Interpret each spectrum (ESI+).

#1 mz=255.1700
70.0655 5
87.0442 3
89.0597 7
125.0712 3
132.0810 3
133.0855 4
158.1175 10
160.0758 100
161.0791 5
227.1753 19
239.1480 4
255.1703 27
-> Tentative composition C13H23N2O3+. (p = 0.86). Eluted at 1.2 min.
Fragment ions: 70.0655 C4H8N+ | 158.1175 C8H16NO2+ (loss of C5H7NO) | 160.0758 C10H10NO+ (loss of C3H13NO2) | 227.1753 C12H23N2O2+ (loss of CO) | 255.1703 C13H23N2O3+ (precursor)

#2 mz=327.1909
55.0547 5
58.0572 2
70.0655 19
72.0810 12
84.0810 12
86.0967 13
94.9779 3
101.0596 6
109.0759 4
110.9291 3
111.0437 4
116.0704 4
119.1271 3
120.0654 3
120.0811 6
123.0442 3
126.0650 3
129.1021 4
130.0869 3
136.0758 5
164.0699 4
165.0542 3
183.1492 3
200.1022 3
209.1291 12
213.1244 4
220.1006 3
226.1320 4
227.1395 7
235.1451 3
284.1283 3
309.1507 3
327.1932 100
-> Tentative formulas, best first: C16H27N2O5+ 0.53. The first would be C16H26N2O5 as [M+H]+. Assuming C16H27N2O5+: assigned ions: 235.1451 C13H19N2O2+, 227.1395 C11H19N2O3+, 213.1244 C10H17N2O3+, 209.1291 C11H17N2O2+, 183.1492 C10H19N2O+, 165.0542 C9H9O3+, 164.0699 C9H10NO2+, 136.0758 C8H10NO+, 130.0869 C6H12NO2+, 129.1021 C6H13N2O+, 123.0442 C7H7O2+, 120.0811 C8H10N+, 120.0654 C4H10NO3+, 116.0704 C5H10NO2+, 111.0437 C6H7O2+, 109.0759 C6H9N2+, 101.0596 C5H9O2+, 86.0967 C5H12N+, 84.0810 C5H10N+, 72.0810 C4H10N+, 70.0655 C4H8N+, 55.0547 C4H7+. Eluted at 1.2 min.

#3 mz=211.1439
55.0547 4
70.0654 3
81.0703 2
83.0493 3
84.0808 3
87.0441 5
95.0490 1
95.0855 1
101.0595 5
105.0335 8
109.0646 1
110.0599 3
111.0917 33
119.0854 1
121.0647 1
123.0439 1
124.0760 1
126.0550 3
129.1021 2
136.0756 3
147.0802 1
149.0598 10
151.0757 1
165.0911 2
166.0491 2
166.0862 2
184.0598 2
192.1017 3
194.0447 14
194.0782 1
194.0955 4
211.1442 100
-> Tentative composition C11H19N2O2+. (p = 0.83). Eluted at 1.2 min.
Fragment ions: 55.0547 C4H7+ | 70.0654 C4H8N+ | 81.0703 C6H9+ | 83.0493 C5H7O+ | 84.0808 C5H10N+ | 87.0441 C4H7O2+ | 101.0595 C5H9O2+ | 105.0335 C7H5O+ | 110.0599 C6H8NO+ | 111.0917 C6H11N2+ | 126.0550 C6H8NO2+ (loss of C5H11N) | 129.1021 C6H13N2O+ (loss of C5H6O) | 136.0756 C8H10NO+ (loss of C3H9NO) | 165.0911 C10H13O2+ (loss of CH6N2) | 166.0862 C9H12NO2+ (loss of C2H7N) | 211.1442 C11H19N2O2+ (precursor)

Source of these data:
Sample origin: Homo sapiens
MS platform: Q Exactive
Material: feces
Dose: 20 mg feces
Method: C18 RP-UHPLC Q Exactive positive
Project: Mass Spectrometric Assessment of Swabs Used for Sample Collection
